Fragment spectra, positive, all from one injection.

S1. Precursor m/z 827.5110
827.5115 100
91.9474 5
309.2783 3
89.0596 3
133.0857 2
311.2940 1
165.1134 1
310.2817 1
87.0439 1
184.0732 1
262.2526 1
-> Best ion formula, uncertain: C42H76NaO14+. This ion alone may not settle the call. (p = 0.73). RT 6.9 min. Energy setting: 30.
Fragment ions: 87.0439 C4H7O2+; 89.0596 C4H9O2+; 133.0857 C6H13O3+; 184.0732 C9H12O4+•; 309.2783 C20H37O2+; 311.2940 C20H39O2+; 827.5115 C42H76NaO14+ precursor

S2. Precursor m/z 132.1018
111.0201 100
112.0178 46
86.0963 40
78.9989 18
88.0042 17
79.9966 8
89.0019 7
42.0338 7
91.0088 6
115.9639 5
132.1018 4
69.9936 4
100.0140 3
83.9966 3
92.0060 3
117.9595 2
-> Composition C6H14NO2+; not identified further. May be an in-source fragment. Much of the strong signal is not assigned to this ion. The spectrum may be mixed. RT 6.9 min. Energy setting: 30.

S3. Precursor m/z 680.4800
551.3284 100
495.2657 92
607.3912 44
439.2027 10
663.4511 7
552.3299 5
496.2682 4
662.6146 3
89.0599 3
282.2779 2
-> [M+NH4]+ of C42H63O4P; best candidate, uncertain: Tris(2,4-di-tert-butylphenyl)phosphate, CC(C)(C)c1ccc(OP(=O)(Oc2ccc(C(C)(C)C)cc2C(C)(C)C)Oc2ccc(C(C)(C)C)cc2C(C)(C)C)c(C(C)(C)C)c1. Likely class: Organic phosphoric acids and derivatives. (p = 0.63). RT 6.9 min. Energy setting: 30.
Structure candidates for C42H63O4P [M+NH4]+, most likely first: Tris(2,4-di-tert-butylphenyl)phosphate, CC(C)(C)c1ccc(OP(=O)(Oc2ccc(C(C)(C)C)cc2C(C)(C)C)Oc2ccc(C(C)(C)C)cc2C(C)(C)C)c(C(C)(C)C)c1 (63%); other (37%)
Fragment ions: 439.2027 C26H32O4P+; 495.2657 C30H40O4P+; 551.3284 C34H48O4P+; 607.3912 C38H56O4P+ loss of C4H11N

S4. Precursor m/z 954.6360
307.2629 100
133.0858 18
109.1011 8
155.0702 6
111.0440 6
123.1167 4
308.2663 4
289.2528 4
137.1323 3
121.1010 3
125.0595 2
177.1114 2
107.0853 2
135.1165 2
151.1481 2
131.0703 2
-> Low-mass fragments fit 155.0702 C8H11O3+, 133.0858 C6H13O3+, 111.0440 C6H7O2+, 109.1011 C8H13+. RT 6.9 min. Energy setting: 30.

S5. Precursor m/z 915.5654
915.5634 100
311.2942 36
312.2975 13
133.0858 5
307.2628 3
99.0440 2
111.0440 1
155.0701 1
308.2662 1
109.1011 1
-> Low-mass fragments fit 133.0858 C6H13O3+, 99.0440 C5H7O2+. RT 6.9 min. Energy setting: 30.

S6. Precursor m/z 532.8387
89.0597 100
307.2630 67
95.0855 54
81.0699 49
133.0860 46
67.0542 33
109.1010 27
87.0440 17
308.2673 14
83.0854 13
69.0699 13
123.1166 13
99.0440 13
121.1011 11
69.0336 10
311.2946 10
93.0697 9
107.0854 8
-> Low-mass fragments fit 133.0860 C6H13O3+, 123.1166 C9H15+, 121.1011 C9H13+, 109.1010 C8H13+, 107.0854 C8H11+, 99.0440 C5H7O2+, 95.0855 C7H11+, 93.0697 C7H9+, 89.0597 C4H9O2+, 87.0440 C4H7O2+, 83.0854 C6H11+, 81.0699 C6H9+, 69.0699 C5H9+, 69.0336 C4H5O+, 67.0542 C5H7+. The spectrum may be mixed. RT 6.9 min. Energy setting: 30.

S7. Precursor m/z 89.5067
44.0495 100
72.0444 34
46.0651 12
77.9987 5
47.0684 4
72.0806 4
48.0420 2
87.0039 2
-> Unassigned. RT 6.9 min. Energy setting: 30.

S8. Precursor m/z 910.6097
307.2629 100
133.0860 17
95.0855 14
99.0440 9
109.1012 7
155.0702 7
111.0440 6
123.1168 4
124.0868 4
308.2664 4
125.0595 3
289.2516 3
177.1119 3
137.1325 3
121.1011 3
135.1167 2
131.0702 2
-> Low-mass fragments fit 155.0702 C8H11O3+, 133.0860 C6H13O3+, 111.0440 C6H7O2+, 109.1012 C8H13+, 99.0440 C5H7O2+, 95.0855 C7H11+. RT 6.9 min. Energy setting: 30.

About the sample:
Organism: Lacticaseibacillus casei
Mass spectrometer: Thermo Orbitrap Exploris 120
Method: positive ion mode, reversed phase
Medium: MRS
Dose: 1.5 mM
Treatment: hydrogen peroxide oxidative stress
Material: bacterial cells
Time: 2 hours
Genotype: evolved strain
Title: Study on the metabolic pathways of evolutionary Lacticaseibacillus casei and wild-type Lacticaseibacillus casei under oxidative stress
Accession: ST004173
